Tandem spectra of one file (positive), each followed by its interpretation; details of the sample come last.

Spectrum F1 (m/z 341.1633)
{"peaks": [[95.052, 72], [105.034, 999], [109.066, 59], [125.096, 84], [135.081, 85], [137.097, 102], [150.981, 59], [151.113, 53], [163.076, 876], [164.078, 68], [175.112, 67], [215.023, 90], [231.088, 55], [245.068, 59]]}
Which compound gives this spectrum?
Ranked ion formulas (unconfirmed): C16H26N2O4P+ (score 0.19, explains 92%). RT = 4.7 min

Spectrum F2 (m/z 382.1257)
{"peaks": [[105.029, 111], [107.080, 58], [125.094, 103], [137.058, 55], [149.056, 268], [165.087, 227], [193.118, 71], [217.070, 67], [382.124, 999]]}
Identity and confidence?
Ranked ion formulas (unconfirmed): C16H20N3O8+ (score 0.48, explains 91%). RT = 6.1 min

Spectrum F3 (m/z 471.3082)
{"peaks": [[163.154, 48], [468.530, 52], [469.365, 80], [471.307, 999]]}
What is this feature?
Tentative composition C27H44NaO5+. This ion alone may not settle the call. RT = 9.6 min

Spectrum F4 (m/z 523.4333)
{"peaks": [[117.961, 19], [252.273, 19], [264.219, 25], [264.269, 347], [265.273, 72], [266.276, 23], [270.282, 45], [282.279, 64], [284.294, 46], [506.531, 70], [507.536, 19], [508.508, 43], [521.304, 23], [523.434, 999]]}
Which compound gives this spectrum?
Composition C30H60NaO5+; not identified further. This ion alone may not settle the call. RT = 10.8 min

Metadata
Source: Homo sapiens
MS platform: maXis
Preparation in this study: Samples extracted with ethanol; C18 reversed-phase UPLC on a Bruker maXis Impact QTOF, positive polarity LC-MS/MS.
Clinical group: healthy late preterm infant
Method: C18 RP-UPLC maXis Impact positive mode
Material: feces
Tags: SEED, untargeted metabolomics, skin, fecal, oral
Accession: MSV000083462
